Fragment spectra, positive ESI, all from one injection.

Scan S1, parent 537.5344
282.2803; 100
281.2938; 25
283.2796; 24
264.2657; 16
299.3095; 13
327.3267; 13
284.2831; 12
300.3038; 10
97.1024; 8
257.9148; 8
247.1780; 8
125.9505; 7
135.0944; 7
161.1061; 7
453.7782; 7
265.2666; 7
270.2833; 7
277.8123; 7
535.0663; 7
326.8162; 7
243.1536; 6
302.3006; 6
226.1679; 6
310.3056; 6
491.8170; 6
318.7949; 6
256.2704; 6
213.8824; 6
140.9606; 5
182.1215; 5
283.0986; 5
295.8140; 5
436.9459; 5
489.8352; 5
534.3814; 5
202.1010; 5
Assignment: Best ion formula, uncertain: C34H69N2O2+. A better scan would help confirm this. RT 661 s.
Assigned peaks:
  97.1024 = C7H13+
  281.2938 = C18H37N2+
  282.2803 = C18H36NO+
  327.3267 = C21H43O2+
Structure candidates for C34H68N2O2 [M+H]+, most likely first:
  0.27 N-[2-(hexadecanoylamino)ethyl]hexadecanamide, CCCCCCCCCCCCCCCC(=O)NCCNC(=O)CCCCCCCCCCCCCCC
  0.73 something else

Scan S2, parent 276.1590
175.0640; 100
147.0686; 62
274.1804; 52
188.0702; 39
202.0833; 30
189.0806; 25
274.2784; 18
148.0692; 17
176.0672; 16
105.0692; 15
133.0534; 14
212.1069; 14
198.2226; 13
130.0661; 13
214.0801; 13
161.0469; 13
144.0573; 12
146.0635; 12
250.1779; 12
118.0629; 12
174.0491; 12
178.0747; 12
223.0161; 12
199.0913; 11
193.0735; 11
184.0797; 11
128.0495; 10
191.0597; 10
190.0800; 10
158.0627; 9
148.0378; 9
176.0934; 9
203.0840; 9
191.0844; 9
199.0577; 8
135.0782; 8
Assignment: Likely formula C16H21NO3 ([M+H]+, ion C16H22NO3+). RT 661 s.
Assigned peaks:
  105.0692 = C8H9+ (loss of C8H13NO3)
  128.0495 = C9H6N+ (loss of C7H16O3)
  130.0661 = C9H8N+ (loss of C7H14O3)
  188.0702 = C11H10NO2+ (loss of C5H12O)
  191.0844 = C15H11+ (loss of CH11NO3)
  212.1069 = C14H14NO+ (loss of C2H8O2)

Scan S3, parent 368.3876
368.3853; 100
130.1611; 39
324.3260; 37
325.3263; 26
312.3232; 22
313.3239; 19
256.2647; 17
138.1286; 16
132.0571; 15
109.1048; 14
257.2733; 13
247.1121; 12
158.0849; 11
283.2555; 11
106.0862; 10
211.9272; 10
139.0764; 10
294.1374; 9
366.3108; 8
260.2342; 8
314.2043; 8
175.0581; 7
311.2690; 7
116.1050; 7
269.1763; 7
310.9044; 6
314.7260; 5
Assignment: Best ion formula, uncertain: C24H50NO+. A better scan would help confirm this. RT 662 s.

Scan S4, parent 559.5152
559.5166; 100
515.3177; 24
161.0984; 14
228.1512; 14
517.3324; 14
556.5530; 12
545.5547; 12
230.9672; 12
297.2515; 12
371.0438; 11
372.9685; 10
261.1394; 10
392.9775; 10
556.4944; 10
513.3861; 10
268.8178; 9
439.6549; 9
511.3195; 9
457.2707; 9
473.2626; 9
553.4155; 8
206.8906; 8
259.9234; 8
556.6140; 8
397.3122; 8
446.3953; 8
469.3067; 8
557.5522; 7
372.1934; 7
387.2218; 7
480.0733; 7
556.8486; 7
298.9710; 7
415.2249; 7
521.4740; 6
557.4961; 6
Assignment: Best ion formula, uncertain: C34H68N2NaO2+. This ion alone may not settle the call. RT 675 s.

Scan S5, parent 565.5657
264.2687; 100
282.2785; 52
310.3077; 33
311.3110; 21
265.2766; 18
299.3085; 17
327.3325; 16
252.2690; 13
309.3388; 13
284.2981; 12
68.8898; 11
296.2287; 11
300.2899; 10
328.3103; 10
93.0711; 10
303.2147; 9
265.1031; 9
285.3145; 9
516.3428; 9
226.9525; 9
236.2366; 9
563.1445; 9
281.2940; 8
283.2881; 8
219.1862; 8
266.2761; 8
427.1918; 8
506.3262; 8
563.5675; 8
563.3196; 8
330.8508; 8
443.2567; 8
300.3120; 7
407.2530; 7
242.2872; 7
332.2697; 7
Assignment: Tentatively N-[2-(hexadecanoylamino)ethyl]octadecanamide, CCCCCCCCCCCCCCCCCC(=O)NCCNC(=O)CCCCCCCCCCCCCCC or a related isomer (C36H72N2O2, [M+H]+). A better scan would help confirm this. RT 681 s.
Assigned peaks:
  93.0711 = C7H9+
  219.1862 = C14H23N2+
  236.2366 = C16H30N+
  252.2690 = C17H34N+
  264.2687 = C18H34N+
  281.2940 = C18H37N2+
  282.2785 = C18H36NO+
  285.3145 = C19H41O+
  300.2899 = C18H38NO2+
Structure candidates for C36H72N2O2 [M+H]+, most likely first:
  0.60 N-[2-(hexadecanoylamino)ethyl]octadecanamide, CCCCCCCCCCCCCCCCCC(=O)NCCNC(=O)CCCCCCCCCCCCCCC
  0.40 something else

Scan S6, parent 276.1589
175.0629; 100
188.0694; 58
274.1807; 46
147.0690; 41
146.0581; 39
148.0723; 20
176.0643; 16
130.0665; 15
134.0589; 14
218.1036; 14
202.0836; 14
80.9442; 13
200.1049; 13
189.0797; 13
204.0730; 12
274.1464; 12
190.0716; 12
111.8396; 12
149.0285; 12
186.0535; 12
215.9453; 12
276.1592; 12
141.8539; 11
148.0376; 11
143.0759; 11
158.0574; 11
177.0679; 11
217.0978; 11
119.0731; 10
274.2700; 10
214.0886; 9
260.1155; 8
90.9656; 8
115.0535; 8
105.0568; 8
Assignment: Likely formula C16H21NO3 ([M+H]+, ion C16H22NO3+). Some main peaks are unassigned, so the spectrum may be mixed. RT 692 s.

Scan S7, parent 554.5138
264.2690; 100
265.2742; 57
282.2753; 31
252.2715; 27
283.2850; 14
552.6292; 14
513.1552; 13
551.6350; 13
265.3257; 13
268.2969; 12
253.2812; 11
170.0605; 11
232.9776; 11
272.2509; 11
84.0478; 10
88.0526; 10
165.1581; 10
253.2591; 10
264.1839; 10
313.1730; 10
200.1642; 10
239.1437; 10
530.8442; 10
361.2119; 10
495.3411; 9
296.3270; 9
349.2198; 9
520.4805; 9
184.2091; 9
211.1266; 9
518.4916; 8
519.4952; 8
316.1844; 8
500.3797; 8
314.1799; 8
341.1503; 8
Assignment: Likely formula C34H67NO4 ([M+H]+, ion C34H68NO4+). RT 708 s.

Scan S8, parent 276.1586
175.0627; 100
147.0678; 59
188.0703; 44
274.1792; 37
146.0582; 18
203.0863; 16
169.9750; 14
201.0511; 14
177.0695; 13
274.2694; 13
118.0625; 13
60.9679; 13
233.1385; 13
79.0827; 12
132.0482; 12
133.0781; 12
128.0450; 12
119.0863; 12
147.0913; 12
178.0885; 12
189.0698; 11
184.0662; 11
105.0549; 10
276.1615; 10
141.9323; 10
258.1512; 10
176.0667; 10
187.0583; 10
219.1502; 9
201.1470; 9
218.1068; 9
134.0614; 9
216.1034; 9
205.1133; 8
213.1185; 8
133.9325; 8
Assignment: Likely formula C16H21NO3 ([M+H]+, ion C16H22NO3+). RT 725 s.

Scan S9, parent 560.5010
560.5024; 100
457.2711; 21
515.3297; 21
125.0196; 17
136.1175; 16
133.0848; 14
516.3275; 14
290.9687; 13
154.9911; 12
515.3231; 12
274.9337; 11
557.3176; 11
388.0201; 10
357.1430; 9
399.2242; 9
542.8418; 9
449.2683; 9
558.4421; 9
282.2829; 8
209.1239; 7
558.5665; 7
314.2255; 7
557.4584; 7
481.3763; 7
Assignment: The ion is C34H67NNaO3+. This ion alone may not settle the call. RT 750 s.

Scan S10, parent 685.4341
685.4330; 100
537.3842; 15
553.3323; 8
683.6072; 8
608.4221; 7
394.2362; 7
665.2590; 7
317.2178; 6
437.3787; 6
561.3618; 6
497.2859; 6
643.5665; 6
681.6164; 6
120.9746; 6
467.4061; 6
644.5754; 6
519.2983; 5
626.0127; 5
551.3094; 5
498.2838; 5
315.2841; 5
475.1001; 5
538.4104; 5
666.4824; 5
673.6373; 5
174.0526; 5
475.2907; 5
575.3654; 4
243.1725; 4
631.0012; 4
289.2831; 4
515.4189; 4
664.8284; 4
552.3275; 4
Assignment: Best ion formula, uncertain: C42H63NaO4P+. This ion alone may not settle the call. RT 766 s.

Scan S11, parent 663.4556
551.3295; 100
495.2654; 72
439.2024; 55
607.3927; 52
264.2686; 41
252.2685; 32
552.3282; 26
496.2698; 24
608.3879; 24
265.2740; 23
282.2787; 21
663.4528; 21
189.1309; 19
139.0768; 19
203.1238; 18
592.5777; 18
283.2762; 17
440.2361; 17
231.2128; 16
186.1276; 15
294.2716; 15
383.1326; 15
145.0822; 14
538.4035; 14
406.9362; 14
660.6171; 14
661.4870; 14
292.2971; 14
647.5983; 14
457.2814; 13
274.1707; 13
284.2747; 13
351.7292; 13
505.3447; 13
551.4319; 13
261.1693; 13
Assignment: Likely formula C42H63O4P ([M+H]+, ion C42H64O4P+). Some main peaks are unassigned, so the spectrum may be mixed. RT 767 s.

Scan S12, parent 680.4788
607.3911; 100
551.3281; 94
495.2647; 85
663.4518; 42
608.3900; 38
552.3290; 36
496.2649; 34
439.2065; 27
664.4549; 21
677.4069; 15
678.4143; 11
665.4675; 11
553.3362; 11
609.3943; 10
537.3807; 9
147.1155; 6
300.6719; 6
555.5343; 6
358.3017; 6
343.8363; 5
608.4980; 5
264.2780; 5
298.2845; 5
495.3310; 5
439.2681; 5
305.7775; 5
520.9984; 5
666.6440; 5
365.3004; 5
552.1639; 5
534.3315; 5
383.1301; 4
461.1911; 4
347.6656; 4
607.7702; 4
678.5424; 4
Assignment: Best ion formula, uncertain: C42H67NO4P+. Likely class: Organic phosphoric acids and derivatives. RT 768 s.
Assigned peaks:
  147.1155 = C11H15+
  439.2065 = C26H32O4P+
  495.2647 = C30H40O4P+ (loss of C12H27N)
  496.2649 = C29H39NO4P+ (loss of C13H28)
  551.3281 = C34H48O4P+ (loss of C8H19N)
  607.3911 = C38H56O4P+ (loss of C4H11N)
  608.3900 = C37H55NO4P+ (loss of C5H12)
  663.4518 = C42H64O4P+ (loss of NH3)
  664.4549 = C41H63NO4P+ (loss of CH4)

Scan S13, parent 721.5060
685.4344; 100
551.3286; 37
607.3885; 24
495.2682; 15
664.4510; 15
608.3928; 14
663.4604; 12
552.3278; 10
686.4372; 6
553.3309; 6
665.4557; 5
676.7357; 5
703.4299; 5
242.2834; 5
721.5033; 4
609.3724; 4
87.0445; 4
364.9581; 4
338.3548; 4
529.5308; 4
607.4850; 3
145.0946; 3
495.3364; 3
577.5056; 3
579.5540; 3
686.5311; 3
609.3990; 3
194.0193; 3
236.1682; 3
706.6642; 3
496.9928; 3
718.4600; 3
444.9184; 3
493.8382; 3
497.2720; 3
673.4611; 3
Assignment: Best ion formula, uncertain: C44H70N2O4P+. This ion alone may not settle the call. RT 771 s.

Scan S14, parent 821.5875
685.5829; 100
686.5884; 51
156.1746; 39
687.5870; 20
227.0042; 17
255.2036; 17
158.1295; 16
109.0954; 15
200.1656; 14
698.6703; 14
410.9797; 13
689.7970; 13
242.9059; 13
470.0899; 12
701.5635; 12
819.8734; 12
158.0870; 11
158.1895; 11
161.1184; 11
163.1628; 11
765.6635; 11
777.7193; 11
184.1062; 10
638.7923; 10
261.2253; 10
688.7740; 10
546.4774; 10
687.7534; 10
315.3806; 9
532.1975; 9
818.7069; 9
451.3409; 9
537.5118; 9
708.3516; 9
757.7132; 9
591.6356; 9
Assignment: Fragments with one fitting formula: 158.1895 C10H24N+, 156.1746 C10H22N+. Formula: undetermined. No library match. RT 775 s.

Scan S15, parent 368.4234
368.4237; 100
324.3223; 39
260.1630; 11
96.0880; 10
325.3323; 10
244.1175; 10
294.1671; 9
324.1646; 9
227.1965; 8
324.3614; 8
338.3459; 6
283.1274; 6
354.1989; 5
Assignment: Best ion formula, uncertain: C25H54N+. A better scan would help confirm this. RT 788 s.

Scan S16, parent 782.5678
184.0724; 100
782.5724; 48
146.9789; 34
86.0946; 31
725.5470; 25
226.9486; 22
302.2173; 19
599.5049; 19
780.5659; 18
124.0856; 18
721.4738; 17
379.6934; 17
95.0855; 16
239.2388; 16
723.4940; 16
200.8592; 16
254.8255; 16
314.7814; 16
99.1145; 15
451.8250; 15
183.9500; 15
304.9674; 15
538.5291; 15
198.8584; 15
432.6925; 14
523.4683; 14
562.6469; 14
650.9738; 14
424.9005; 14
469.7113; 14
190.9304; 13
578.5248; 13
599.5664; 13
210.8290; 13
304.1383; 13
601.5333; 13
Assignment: Probably PC 36:4, C44H80NO8P, as [M+H]+. Some main peaks are unassigned, so the spectrum may be mixed. RT 794 s.

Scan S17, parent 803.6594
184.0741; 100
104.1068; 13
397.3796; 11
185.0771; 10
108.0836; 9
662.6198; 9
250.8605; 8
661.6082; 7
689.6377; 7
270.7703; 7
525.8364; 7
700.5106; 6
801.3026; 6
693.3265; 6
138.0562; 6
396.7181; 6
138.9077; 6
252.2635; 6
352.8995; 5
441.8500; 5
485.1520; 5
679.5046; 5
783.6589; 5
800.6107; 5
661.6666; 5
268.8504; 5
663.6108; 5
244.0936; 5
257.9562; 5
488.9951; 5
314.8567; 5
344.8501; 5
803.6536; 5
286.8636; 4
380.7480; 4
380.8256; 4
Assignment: Likely formula C45H91N2O7P ([M+H]+, ion C45H92N2O7P+). A better scan would help confirm this. RT 797 s.
Assigned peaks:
  104.1068 = C5H14NO+
  138.0562 = C7H8NO2+
  184.0741 = C5H15NO4P+
  244.0936 = C7H19NO6P+
  662.6198 = C39H85NO4P+ (loss of C6H7NO3)

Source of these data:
Study organism: Homo sapiens
Mass spectrometer: maXis
Preparation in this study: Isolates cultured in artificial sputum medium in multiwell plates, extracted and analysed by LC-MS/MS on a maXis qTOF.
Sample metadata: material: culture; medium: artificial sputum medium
Dataset: CF Strains ASM Media
Repository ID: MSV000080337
